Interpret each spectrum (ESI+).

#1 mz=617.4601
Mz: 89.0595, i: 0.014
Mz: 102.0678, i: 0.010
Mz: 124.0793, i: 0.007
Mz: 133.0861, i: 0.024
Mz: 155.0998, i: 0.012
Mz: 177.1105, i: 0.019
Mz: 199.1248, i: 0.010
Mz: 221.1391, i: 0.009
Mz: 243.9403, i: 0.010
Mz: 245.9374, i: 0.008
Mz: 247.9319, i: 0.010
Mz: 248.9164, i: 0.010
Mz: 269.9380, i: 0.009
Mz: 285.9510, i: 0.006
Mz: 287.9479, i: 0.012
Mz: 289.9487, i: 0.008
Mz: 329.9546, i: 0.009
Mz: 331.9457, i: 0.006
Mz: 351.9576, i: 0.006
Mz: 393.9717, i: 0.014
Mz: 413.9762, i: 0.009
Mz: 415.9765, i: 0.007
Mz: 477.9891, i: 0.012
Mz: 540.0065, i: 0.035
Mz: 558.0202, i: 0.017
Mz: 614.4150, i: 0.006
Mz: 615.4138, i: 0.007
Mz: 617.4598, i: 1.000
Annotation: Ion formula C32H66NaO9+; adduct and structure open. Another ion of the same compound would help confirm this. Retention 7.7 min.

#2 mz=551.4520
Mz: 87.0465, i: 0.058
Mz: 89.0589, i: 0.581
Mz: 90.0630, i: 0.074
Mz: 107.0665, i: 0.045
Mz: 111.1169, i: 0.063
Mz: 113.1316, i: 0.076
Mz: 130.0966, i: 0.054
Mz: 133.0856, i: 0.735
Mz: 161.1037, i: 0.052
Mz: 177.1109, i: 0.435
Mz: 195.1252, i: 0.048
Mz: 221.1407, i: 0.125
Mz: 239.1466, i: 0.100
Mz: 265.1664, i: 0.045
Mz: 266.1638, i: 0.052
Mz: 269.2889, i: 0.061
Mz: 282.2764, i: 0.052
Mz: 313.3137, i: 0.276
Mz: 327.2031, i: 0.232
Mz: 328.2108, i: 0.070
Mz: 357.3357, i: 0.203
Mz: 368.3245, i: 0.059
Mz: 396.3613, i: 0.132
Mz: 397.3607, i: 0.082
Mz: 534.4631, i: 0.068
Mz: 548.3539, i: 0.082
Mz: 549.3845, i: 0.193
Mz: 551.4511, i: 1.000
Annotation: Likely formula C30H62O8 ([M+H]+, ion C30H63O8+). A better scan would help confirm this. Estimated probability 0.87. Retention 7.7 min.
Ranked candidates for C30H62O8 [M+H]+: CCCCCCCCCCCCCCCCOCCOCCOCCOCCOCCOCCOCCO 28%; not listed 72%

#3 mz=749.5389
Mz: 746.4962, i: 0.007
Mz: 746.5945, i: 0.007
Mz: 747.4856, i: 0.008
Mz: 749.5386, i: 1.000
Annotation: Best ion formula, uncertain: C38H78NaO12+. Another ion of the same compound would help confirm this. Retention 7.6 min.

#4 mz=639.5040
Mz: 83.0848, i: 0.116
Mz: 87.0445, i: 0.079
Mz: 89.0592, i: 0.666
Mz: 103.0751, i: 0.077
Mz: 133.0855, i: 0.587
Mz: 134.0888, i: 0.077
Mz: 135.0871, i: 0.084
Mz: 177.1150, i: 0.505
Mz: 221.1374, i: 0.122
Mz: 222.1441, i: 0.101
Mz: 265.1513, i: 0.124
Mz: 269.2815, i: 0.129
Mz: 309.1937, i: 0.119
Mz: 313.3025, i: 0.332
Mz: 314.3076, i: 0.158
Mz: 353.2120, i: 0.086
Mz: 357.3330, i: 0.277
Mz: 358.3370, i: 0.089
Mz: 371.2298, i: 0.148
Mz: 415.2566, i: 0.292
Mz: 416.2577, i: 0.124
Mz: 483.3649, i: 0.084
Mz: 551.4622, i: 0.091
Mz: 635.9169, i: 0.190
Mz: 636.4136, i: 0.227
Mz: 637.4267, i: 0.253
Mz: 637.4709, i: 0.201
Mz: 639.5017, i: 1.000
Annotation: Likely formula C34H70O10 ([M+H]+, ion C34H71O10+). Retention 7.7 min.

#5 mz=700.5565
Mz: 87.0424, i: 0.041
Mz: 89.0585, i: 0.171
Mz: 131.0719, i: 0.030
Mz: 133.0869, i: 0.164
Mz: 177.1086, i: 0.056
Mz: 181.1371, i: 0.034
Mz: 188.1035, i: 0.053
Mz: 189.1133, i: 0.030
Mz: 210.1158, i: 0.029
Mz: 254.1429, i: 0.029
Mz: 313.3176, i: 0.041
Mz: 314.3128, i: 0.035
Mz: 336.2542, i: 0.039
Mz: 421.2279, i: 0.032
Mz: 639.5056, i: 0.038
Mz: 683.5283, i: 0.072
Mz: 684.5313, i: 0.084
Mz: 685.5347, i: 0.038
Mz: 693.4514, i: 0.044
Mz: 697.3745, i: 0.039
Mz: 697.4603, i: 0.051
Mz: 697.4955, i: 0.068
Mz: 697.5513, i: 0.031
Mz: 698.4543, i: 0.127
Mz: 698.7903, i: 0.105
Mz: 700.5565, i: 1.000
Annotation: Best ion formula, uncertain: C36H78NO11+. A better scan would help confirm this. Retention 7.7 min.

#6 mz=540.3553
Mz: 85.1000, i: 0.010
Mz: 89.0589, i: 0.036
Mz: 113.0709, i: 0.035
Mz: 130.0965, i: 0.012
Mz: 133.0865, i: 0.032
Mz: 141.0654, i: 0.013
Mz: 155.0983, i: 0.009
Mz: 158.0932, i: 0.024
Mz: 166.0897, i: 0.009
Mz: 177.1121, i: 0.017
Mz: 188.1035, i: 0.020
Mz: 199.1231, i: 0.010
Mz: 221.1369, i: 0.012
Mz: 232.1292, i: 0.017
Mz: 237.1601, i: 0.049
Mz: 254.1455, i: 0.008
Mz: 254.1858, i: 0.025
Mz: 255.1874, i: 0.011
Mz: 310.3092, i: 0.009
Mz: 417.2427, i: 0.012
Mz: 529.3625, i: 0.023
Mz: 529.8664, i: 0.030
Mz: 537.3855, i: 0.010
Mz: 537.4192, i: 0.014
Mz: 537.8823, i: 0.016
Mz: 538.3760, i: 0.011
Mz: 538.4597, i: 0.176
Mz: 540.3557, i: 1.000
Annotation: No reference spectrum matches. Formula: undetermined. Low-mass fragments fit 141.0654 C6H9N2O2+, 130.0965 C5H12N3O+, 113.0709 C5H9N2O+, 89.0589 C4H9O2+. Retention 7.5 min.

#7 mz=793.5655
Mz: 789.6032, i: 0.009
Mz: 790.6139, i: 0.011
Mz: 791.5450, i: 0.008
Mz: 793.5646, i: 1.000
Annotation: Best ion formula, uncertain: C40H82NaO13+. Another ion of the same compound would help confirm this. Retention 7.6 min.

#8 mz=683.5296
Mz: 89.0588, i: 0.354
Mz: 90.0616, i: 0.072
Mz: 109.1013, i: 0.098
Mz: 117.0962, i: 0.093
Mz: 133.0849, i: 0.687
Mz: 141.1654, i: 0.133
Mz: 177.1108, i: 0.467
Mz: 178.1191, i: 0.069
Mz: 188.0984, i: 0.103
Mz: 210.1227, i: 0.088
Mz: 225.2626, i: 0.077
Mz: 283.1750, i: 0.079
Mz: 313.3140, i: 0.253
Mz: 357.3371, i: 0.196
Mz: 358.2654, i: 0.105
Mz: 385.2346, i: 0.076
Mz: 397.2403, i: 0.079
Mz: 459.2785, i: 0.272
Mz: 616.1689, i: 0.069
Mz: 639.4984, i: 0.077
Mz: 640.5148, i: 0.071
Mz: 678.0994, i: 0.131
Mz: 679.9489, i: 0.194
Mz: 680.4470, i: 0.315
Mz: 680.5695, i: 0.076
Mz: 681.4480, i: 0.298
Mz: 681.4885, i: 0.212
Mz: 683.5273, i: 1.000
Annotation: Likely formula C36H74O11 ([M+H]+, ion C36H75O11+). Retention 7.7 min.

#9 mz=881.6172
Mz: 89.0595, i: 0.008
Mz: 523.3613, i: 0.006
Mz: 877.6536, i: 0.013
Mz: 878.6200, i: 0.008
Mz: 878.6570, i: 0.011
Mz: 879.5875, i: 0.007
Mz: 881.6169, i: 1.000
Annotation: Best ion formula, uncertain: C44H90NaO15+. Another ion of the same compound would help confirm this. Retention 7.6 min.

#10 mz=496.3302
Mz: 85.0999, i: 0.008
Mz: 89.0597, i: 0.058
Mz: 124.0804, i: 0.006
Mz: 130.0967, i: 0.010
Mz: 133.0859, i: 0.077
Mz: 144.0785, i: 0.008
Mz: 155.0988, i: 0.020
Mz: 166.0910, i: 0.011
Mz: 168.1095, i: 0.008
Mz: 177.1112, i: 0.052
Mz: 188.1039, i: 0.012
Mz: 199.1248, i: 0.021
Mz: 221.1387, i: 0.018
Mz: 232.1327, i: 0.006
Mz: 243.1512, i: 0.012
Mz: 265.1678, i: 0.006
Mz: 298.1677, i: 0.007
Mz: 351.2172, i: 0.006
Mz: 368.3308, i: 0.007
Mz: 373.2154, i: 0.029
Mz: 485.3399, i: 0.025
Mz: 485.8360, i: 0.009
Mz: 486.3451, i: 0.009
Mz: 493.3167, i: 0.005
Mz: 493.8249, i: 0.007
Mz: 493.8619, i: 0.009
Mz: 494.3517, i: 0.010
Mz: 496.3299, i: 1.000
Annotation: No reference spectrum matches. Formula: undetermined. Low-mass fragments fit 133.0859 C6H13O3+, 130.0967 C5H12N3O+, 89.0597 C4H9O2+. Retention 7.5 min.

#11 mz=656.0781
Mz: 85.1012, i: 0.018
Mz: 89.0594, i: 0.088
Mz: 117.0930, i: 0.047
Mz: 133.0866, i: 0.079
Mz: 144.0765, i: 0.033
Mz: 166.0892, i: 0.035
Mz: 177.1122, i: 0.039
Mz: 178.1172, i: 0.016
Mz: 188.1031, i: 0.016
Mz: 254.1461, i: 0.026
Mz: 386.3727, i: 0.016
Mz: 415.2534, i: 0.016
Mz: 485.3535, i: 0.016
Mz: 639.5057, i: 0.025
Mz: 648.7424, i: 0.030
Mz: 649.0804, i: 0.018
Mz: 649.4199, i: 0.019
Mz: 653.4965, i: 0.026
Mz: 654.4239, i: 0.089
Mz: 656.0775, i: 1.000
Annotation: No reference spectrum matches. Formula: undetermined. Low-mass fragments fit 144.0765 C5H10N3O2+, 89.0594 C4H9O2+, 85.1012 C6H13+. Retention 7.7 min.

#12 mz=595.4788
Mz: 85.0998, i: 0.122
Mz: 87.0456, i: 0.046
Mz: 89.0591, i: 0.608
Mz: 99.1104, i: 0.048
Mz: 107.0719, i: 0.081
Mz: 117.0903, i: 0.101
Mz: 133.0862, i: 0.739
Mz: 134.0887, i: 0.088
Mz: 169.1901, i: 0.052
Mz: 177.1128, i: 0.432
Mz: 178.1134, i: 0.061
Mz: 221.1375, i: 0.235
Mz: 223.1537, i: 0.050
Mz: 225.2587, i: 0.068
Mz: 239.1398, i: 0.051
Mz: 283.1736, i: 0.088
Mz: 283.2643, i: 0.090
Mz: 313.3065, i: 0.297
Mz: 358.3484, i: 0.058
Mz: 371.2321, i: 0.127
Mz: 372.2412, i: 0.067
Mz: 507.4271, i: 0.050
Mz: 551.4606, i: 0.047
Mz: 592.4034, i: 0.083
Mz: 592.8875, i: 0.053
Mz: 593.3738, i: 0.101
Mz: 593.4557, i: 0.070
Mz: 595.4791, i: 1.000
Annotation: Likely formula C32H66O9 ([M+H]+, ion C32H67O9+). A better scan would help confirm this. Estimated probability 0.76. Retention 7.7 min.
Ranked candidates for C32H66O9 [M+H]+: CCCCCCCCCCCCCCCCOCCOCCOCCOCCOCCOCCOCCOCCO 31%; CC(C)(C)OCCCCCCCCCCCCCCOCCOCCOCCOCCOCCOCCOCCO 4%; not listed 65%

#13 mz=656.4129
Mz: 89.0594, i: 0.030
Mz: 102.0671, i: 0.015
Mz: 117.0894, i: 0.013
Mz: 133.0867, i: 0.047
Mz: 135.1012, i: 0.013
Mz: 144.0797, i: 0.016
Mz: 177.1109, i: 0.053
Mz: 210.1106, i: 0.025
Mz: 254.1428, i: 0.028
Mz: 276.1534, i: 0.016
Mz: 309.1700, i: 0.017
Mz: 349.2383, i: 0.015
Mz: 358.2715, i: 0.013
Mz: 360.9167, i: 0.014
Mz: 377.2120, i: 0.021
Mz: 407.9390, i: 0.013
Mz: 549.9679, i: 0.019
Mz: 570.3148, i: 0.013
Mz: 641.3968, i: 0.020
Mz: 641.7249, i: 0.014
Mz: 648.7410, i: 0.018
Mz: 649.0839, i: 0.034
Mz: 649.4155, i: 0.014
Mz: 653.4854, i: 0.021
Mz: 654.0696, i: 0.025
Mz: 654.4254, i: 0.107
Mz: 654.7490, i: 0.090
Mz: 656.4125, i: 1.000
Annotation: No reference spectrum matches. Formula: undetermined. Low-mass fragments fit 135.1012 C6H15O3+, 89.0594 C4H9O2+. Retention 7.7 min.

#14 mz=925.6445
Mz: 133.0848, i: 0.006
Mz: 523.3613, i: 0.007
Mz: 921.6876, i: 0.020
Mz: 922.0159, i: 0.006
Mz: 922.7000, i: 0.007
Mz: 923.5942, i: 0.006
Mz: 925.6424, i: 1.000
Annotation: Best ion formula, uncertain: C46H94NaO16+. Another ion of the same compound would help confirm this. Retention 7.5 min.

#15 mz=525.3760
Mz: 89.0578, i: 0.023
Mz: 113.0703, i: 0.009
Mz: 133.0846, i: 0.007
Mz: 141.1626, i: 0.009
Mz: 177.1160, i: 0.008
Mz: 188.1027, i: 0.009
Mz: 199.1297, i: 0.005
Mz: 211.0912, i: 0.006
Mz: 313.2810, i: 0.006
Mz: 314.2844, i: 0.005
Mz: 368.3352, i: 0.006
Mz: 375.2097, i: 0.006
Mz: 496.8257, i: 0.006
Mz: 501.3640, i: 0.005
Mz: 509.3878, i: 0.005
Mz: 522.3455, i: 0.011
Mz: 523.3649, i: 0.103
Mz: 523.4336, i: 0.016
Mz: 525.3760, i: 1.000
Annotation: Best ion formula, uncertain: C28H54NaO7+. A better scan would help confirm this. Retention 7.5 min.

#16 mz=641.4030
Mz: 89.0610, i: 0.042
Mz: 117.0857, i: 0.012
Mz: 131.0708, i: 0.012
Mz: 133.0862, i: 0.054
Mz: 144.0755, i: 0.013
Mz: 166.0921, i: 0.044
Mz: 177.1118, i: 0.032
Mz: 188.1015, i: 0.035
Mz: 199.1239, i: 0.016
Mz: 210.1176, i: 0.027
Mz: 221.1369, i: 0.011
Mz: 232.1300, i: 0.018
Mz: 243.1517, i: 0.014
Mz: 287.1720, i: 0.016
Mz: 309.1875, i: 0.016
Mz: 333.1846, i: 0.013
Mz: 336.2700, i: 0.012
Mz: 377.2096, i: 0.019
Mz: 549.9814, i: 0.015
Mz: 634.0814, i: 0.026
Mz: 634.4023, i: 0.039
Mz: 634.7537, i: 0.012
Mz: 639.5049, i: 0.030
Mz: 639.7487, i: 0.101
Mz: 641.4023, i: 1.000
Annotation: Best ion formula, uncertain: C36H58NaO8+. A better scan would help confirm this. Retention 7.7 min.

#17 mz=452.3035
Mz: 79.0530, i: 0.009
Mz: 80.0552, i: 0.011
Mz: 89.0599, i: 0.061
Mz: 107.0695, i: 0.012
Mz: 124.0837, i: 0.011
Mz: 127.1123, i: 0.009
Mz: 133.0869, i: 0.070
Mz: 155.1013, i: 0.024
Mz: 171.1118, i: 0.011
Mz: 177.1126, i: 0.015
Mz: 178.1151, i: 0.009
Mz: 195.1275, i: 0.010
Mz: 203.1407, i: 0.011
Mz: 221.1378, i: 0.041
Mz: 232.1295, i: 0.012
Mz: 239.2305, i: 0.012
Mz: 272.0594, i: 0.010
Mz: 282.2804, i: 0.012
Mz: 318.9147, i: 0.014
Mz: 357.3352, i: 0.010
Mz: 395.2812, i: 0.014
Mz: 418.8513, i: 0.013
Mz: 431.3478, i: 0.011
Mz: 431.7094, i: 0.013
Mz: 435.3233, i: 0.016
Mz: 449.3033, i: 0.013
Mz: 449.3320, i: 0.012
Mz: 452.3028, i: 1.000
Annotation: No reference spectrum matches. Formula: undetermined. Low-mass fragments fit 107.0695 C4H11O3+, 89.0599 C4H9O2+. Retention 7.6 min.

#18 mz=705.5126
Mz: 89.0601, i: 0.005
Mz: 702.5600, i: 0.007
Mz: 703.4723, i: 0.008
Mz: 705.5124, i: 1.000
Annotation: Best ion formula, uncertain: C36H74NaO11+. Another ion of the same compound would help confirm this. Retention 7.6 min.

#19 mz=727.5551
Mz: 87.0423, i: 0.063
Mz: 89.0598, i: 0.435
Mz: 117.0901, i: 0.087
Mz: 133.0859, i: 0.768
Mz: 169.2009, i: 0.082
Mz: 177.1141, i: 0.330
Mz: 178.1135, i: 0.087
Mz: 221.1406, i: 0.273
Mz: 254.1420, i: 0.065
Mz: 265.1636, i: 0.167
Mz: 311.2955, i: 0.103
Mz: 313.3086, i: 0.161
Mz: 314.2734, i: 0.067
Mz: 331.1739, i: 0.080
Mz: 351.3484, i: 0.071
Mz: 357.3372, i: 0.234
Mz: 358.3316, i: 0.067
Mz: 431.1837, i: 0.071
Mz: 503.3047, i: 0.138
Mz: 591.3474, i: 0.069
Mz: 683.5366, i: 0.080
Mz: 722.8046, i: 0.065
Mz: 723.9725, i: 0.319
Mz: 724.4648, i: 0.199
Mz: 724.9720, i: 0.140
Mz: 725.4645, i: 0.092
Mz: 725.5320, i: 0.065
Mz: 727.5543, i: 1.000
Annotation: Likely formula C38H78O12 ([M+H]+, ion C38H79O12+). Estimated probability 0.71. Retention 7.6 min.
Ranked candidates for C38H78O12 [M+H]+: CCCCCCCCCCCCCCCCOCCOCCOCCOCCOCCOCCOCCOCCOCCOCCOCCO 31%; not listed 69%
